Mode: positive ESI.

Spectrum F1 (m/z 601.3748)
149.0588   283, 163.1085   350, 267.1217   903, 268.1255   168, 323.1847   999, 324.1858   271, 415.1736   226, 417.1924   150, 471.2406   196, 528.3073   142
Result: Likely formula C35H52O8 ([M+H]+, ion C35H53O8+). Class: Benzene and substituted derivatives. This scan alone may not settle the call. Retention 511 s.
Annotated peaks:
  149.0588 C9H9O2+
  267.1217 C14H19O5+
  323.1847 C18H27O5+
  415.1736 C23H27O7+
  417.1924 C23H29O7+

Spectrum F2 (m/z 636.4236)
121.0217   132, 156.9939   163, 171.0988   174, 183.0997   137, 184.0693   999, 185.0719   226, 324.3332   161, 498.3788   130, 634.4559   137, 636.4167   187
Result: Ion formula probably C32H63NO9P+. This scan alone may not settle the call. Retention 460 s.

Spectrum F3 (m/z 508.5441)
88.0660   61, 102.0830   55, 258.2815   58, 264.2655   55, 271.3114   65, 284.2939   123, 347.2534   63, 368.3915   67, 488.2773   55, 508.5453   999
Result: Ion formula probably C34H70NO+. This scan alone may not settle the call. Retention 564 s.

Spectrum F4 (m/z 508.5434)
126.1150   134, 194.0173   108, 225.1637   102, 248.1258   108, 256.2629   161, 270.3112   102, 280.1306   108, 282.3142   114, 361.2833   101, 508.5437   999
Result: Ion formula probably C34H70NO+. This scan alone may not settle the call. Retention 531 s.

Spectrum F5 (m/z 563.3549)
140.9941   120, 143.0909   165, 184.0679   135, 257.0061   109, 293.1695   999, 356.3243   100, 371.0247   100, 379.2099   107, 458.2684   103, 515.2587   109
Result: Ion formula probably C30H52NaO8+. Retention 458 s.
Annotated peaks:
  293.1695 C15H26NaO4+

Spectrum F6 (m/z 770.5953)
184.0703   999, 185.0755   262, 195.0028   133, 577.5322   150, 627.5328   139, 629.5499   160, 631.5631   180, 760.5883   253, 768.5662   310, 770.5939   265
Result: Ion formula probably C42H86NNaO7P+. Another ion of the same compound would help confirm this. Retention 546 s.
Annotated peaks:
  195.0028 C3H9NaO6P+
  770.5939 precursor

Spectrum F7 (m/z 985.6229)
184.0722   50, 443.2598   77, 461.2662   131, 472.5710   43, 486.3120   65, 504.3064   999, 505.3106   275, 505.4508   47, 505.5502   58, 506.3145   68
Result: Ion formula probably C46H96N2NaO14P2+. This scan alone may not settle the call. Retention 441 s.

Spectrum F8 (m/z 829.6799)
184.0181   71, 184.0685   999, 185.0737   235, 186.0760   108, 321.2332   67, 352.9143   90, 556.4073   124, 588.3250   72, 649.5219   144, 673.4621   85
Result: Ion formula probably C47H94N2O7P+. Retention 461 s.

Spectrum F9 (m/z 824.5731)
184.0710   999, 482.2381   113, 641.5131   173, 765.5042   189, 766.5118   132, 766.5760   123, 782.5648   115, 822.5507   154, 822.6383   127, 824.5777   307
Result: Likely formula C46H82NO9P ([M+H]+, ion C46H83NO9P+). Class: Glycerophospholipids. This scan alone may not settle the call. Retention 540 s.
Annotated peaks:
  765.5042 C43H74O9P+
  782.5648 C44H81NO8P+
  824.5777 precursor

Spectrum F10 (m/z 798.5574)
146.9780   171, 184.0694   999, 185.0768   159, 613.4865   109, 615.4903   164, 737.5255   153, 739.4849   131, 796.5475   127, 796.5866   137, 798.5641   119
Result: Ion formula probably C44H81NO9P+. This scan alone may not settle the call. Retention 501 s.

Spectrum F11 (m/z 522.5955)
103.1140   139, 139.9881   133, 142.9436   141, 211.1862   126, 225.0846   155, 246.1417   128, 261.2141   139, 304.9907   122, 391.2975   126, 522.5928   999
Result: Ion formula probably C36H76N+. This scan alone may not settle the call. Much of the strong signal is not assigned to this ion. Retention 532 s.

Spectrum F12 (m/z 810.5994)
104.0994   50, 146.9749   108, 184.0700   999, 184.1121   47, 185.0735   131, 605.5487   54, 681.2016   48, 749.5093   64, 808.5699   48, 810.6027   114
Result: The ion is C46H85NO8P+. Retention 459 s.

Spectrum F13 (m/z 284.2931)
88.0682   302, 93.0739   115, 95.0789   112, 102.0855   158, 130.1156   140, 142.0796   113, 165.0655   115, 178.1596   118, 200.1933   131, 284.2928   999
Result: Ion formula probably C18H38NO+. This scan alone may not settle the call. Much of the strong signal is not assigned to this ion. Retention 547 s.

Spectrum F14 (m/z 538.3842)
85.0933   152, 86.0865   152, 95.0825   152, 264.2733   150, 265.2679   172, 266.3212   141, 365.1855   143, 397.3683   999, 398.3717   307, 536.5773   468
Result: Ion formula probably C27H57NO7P+. Retention 525 s.

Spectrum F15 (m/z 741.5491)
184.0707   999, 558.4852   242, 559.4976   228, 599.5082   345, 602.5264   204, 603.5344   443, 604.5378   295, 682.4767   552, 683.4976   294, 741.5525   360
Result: Ion formula probably C39H79N2NaO7P+. This scan alone may not settle the call. Retention 541 s.
Annotated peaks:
  602.5264 C35H73NO4P+
  682.4767 C36H70NNaO7P+
  683.4976 C37H73NaO7P+
  741.5525 precursor

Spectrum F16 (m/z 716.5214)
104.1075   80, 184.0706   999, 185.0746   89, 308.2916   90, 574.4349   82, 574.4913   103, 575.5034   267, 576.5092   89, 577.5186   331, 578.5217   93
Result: Ion formula probably C39H75NO8P+. Retention 533 s.

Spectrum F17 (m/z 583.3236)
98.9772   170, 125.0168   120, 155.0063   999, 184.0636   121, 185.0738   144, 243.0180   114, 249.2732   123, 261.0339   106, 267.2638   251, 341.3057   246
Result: Ion formula probably C27H52O11P+. Another ion of the same compound would help confirm this. Much of the strong signal is not assigned to this ion. Retention 427 s.

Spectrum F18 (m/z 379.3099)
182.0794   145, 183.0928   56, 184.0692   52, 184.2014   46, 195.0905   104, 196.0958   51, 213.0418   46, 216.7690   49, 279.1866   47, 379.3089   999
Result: Ion formula probably C24H40N2Na+. This scan alone may not settle the call. Retention 475 s.

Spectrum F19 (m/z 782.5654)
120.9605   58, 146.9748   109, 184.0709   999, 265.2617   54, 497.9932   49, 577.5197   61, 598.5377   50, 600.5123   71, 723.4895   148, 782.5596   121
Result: Ion formula probably C44H81NO8P+. Retention 452 s.
Annotated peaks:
  577.5197 C37H69O4+
  723.4895 C41H72O8P+
  782.5596 precursor

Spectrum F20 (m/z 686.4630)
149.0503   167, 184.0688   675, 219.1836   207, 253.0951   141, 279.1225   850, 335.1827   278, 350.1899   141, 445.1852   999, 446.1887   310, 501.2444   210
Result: The ion is C40H64NO8+. Class: Benzene and substituted derivatives. This scan alone may not settle the call. Retention 556 s.
Annotated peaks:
  279.1225 C15H19O5+
  335.1827 C19H27O5+
  350.1899 C26H24N+
  445.1852 C24H29O8+
  501.2444 C28H37O8+

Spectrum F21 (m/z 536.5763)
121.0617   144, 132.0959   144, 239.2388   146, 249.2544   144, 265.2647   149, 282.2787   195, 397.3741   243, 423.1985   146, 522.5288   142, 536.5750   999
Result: Ion formula probably C36H74NO+. This scan alone may not settle the call. Much of the strong signal is not assigned to this ion. Retention 546 s.

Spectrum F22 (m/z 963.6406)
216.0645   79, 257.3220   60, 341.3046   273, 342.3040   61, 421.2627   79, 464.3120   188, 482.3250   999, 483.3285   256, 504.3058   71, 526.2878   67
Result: Ion formula probably C46H97N2O14P2+. This scan alone may not settle the call. Retention 442 s.
Annotated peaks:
  216.0645 C12H10NO3+

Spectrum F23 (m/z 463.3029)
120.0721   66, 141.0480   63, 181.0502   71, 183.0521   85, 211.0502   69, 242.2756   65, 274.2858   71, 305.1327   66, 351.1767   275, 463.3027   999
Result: No confident match or formula. Retention 568 s.

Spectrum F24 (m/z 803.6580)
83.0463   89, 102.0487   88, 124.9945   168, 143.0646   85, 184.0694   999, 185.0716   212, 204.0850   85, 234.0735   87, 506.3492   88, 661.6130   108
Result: Ion formula probably C45H92N2O7P+. This scan alone may not settle the call. Retention 463 s.

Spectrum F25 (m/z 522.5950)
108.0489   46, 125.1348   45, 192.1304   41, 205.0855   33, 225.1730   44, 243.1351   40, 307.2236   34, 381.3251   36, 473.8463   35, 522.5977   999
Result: Ion formula probably C36H76N+. This scan alone may not settle the call. Retention 571 s.

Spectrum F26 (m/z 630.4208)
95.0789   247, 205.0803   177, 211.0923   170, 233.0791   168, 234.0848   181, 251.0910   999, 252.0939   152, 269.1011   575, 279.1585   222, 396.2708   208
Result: Ion formula probably C33H60NO10+. This scan alone may not settle the call. Retention 561 s.
Annotated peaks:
  233.0791 C13H13O4+
  251.0910 C13H15O5+
  269.1011 C13H17O6+
  279.1585 C16H23O4+

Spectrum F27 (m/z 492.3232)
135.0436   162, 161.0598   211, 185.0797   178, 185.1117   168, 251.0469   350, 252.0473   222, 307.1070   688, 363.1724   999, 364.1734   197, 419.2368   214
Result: Ion formula probably C28H47NO4P+. Another ion of the same compound would help confirm this. Retention 500 s.
Annotated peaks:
  307.1070 C16H20O4P+
  363.1724 C20H28O4P+
  419.2368 C24H36O4P+

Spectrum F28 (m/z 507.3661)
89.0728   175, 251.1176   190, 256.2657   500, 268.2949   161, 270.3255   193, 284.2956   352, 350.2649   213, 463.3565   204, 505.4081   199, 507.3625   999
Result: No confident match or formula. Retention 580 s.

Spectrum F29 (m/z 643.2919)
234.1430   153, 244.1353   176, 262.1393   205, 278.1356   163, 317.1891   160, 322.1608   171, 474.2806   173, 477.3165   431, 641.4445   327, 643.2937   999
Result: The ion is C33H50NaO7P2+. Another ion of the same compound would help confirm this. Retention 585 s.

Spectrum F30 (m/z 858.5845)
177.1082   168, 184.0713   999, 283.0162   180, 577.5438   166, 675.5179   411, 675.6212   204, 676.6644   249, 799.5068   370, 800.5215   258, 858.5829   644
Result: Ion formula probably C46H85NO11P+. Retention 514 s.
Annotated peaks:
  675.5179 C41H71O7+
  799.5068 C43H76O11P+
  858.5829 precursor

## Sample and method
Study organism: Homo sapiens
Acquired on: maXis
Preparation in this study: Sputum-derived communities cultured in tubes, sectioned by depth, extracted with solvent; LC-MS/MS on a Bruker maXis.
This injection: treatment: tobramycin; material: sputum culture section
Data set: 3D WinCF Tubes
Accession: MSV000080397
